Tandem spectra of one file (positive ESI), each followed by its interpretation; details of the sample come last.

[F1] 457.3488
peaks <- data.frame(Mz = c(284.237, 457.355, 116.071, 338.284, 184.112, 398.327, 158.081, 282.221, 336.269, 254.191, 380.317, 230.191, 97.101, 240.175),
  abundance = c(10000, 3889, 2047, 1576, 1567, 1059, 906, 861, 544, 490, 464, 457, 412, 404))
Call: Fragments with one fitting formula: 158.081 C7H12NO3+, 116.071 C5H10NO2+. RT = 309 s

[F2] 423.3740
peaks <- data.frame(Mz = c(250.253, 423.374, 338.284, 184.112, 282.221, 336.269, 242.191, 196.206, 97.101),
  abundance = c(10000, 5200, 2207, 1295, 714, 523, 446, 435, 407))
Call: Ion formula probably C29H47N2+. (p = 0.64). RT = 311 s.
Assigned peaks: 423.374 C29H47N2+ precursor; 338.284 C24H36N+ loss of C5H11N; 336.269 C24H34N+ loss of C5H13N; 282.221 C20H28N+; 250.253 C17H32N+; 242.191 C17H24N+; 196.206 C13H26N+; 184.112 C13H14N+; 97.101 C7H13+

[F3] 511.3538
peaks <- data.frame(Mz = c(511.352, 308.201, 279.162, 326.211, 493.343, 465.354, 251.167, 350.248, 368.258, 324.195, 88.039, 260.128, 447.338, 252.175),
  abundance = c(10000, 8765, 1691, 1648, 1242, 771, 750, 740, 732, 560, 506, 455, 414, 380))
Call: Ion formula probably C31H47N2O4+. (p = 0.60). RT = 312 s.
Assigned peaks: 511.352 C31H47N2O4+ precursor; 493.343 C31H45N2O3+ loss of H2O; 447.338 C30H43N2O+ loss of CH2O2 + H2O; 368.258 C24H34NO2+; 350.248 C24H32NO+; 326.211 C21H28NO2+; 324.195 C21H26NO2+; 308.201 C21H26NO+; 279.162 C19H21NO+•; 260.128 C15H18NO3+; 252.175 C18H22N+; 88.039 C3H6NO2+

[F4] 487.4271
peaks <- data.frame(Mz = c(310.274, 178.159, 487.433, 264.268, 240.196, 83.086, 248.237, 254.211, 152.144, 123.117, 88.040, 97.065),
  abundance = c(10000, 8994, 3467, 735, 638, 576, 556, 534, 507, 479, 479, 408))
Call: Candidate ion formulas, none certain: C31H55N2O2+, score 0.52. If right, neutral C31H54N2O2, [M+H]+. Under C31H55N2O2+: assigned ions: 310.274 C19H36NO2+, 264.268 C18H34N+, 254.211 C15H28NO2+, 248.237 C17H30N+, 240.196 C14H26NO2+, 178.159 C12H20N+, 152.144 C10H18N+, 123.117 C9H15+, 97.065 C6H9O+, 88.040 C3H6NO2+, 83.086 C6H11+. RT = 312 s

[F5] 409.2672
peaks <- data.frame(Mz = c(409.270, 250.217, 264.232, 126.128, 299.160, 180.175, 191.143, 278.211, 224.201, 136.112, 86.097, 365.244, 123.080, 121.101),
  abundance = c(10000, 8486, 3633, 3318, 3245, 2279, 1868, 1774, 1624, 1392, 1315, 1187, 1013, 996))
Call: Fragments with one fitting formula: 136.112 C9H14N+, 126.128 C8H16N+, 121.101 C9H13+, 86.097 C5H12N+. Possible markers: 86.097 (leucine or isoleucine immonium). RT = 313 s

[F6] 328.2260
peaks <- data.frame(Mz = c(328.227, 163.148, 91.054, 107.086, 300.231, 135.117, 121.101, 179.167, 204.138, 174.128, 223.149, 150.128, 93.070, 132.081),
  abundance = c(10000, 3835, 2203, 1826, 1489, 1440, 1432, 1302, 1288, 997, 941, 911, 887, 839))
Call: Candidate ion formulas, none certain: C21H30NO2+, score 0.63. If right, neutral C21H29NO2, [M+H]+. Under C21H30NO2+: fragments: 300.231 C20H30NO+, 223.149 C17H19+, 204.138 C13H18NO+, 174.128 C12H16N+, 163.148 C12H19+, 150.128 C10H16N+, 135.117 C10H15+, 132.081 C9H10N+, 121.101 C9H13+, 107.086 C8H11+, 93.070 C7H9+, 91.054 C7H7+. Mass differences fit CO to 300.231. RT = 315 s

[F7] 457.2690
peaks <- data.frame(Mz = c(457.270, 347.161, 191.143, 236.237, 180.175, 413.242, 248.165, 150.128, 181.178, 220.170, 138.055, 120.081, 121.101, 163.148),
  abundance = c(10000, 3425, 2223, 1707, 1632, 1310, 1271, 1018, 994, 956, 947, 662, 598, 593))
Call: Ion formula probably C26H37N2O5+. (p = 0.83). RT = 315 s.
Assigned peaks: 457.270 C26H37N2O5+ precursor; 413.242 C24H33N2O4+ loss of C2H4O; 347.161 C18H23N2O5+; 248.165 C15H22NO2+; 236.237 C16H30N+; 220.170 C14H22NO+; 191.143 C13H19O+; 180.175 C12H22N+; 163.148 C12H19+; 150.128 C10H16N+; 138.055 C7H8NO2+; 121.101 C9H13+; 120.081 C8H10N+

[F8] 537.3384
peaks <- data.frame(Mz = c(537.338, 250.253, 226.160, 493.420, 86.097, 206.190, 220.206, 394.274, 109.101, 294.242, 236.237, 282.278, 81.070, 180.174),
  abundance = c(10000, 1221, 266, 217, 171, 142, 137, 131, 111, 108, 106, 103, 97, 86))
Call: Candidate ion formulas, none certain: C25H49N2O10+, score 0.11. Fragments with one fitting formula: 109.101 C8H13+, 86.097 C5H12N+, 81.070 C6H9+. RT = 315 s

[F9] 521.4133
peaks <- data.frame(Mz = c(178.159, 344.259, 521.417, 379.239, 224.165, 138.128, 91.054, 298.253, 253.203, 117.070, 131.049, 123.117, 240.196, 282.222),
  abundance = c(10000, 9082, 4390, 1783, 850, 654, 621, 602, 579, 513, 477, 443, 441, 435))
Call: Candidate ion formulas, none certain: C34H53N2O2+, score 0.10. Fragments with one fitting formula: 138.128 C9H16N+, 117.070 C9H9+, 91.054 C7H7+. RT = 316 s

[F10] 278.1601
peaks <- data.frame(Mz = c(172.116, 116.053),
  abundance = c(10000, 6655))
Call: Candidate ion formulas, none certain: C13H28NOS2+, score 0.12. RT = 316 s

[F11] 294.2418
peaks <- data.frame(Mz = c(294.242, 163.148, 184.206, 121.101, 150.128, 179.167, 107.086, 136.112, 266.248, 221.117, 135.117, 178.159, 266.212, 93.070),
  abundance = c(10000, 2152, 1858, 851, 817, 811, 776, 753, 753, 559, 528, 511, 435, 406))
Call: Ion formula probably C18H32NO2+. (p = 0.60). RT = 316 s.
Assigned peaks: 294.242 C18H32NO2+ precursor; 266.248 C17H32NO+ loss of CO; 266.212 C16H28NO2+ loss of C2H4; 184.206 C12H26N+; 178.159 C12H20N+; 163.148 C12H19+; 150.128 C10H16N+; 136.112 C9H14N+; 135.117 C10H15+; 121.101 C9H13+; 107.086 C8H11+; 93.070 C7H9+

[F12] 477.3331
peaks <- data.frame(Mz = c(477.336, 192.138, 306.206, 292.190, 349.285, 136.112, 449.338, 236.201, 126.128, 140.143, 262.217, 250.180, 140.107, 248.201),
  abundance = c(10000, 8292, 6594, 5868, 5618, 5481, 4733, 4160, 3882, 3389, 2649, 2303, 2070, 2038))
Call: Ion formula probably C27H45N2O5+. (p = 0.82). RT = 316 s.
Assigned peaks: 477.336 C27H45N2O5+ precursor; 449.338 C26H45N2O4+ loss of CO; 349.285 C21H37N2O2+; 306.206 C18H28NO3+; 292.190 C17H26NO3+; 262.217 C17H28NO+; 250.180 C15H24NO2+; 248.201 C16H26NO+; 236.201 C15H26NO+; 192.138 C12H18NO+; 140.143 C9H18N+; 140.107 C8H14NO+; 136.112 C9H14N+; 126.128 C8H16N+

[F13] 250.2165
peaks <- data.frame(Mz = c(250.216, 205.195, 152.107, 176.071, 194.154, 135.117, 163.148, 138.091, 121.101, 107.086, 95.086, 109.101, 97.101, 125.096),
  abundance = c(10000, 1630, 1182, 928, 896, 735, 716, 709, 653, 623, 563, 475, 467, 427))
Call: Ion C16H28NO+, likely [M+H]+ of C16H27NO; structure open. (p = 0.84). RT = 319 s.
Assigned peaks: 250.216 C16H28NO+ precursor; 205.195 C15H25+ loss of CH3NO; 194.154 C12H20NO+ loss of C4H8; 163.148 C12H19+ loss of C4H9NO; 152.107 C9H14NO+ loss of C7H14; 138.091 C8H12NO+; 135.117 C10H15+; 125.096 C8H13O+; 121.101 C9H13+; 109.101 C8H13+; 107.086 C8H11+; 97.101 C7H13+; 95.086 C7H11+

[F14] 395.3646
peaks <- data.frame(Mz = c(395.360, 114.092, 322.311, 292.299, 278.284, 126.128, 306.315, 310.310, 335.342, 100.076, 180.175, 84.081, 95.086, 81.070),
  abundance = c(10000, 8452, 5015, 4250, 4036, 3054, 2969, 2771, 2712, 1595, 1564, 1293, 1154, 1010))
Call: Candidate ion formulas, none certain: C24H47N2O2+, score 0.89. Under C24H47N2O2+: fragment formulas: 335.342 C22H43N2+, 322.311 C21H40NO+, 310.310 C20H40NO+, 306.315 C21H40N+, 292.299 C20H38N+, 278.284 C19H36N+, 180.175 C12H22N+, 126.128 C8H16N+, 114.092 C6H12NO+, 100.076 C5H10NO+, 95.086 C7H11+, 84.081 C5H10N+, 81.070 C6H9+. Mass differences fit C2H4O2 to 335.342. RT = 321 s

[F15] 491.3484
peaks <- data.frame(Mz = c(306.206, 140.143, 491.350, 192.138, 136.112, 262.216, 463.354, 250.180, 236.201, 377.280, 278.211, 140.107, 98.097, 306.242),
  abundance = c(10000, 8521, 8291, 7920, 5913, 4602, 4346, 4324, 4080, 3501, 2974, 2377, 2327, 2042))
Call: Ion formula probably C28H47N2O5+. (p = 0.82). RT = 321 s.
Assigned peaks: 491.350 C28H47N2O5+ precursor; 463.354 C27H47N2O4+ loss of CO; 377.280 C22H37N2O3+; 306.242 C19H32NO2+; 306.206 C18H28NO3+; 278.211 C17H28NO2+; 262.216 C17H28NO+; 250.180 C15H24NO2+; 236.201 C15H26NO+; 192.138 C12H18NO+; 140.143 C9H18N+; 140.107 C8H14NO+; 136.112 C9H14N+; 98.097 C6H12N+

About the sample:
Sample origin: Amycolatopsis
Mass spectrometer: Q-Exactive
Study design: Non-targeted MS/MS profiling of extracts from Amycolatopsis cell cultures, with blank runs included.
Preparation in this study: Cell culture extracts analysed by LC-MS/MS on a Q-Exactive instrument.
Sample: material: cell culture extract; method: Q-Exactive LC-MS/MS
Dataset: Amycolatopsis Extracts
Keywords: Amycolatopsis, LC-MS/MS, extracts
Repository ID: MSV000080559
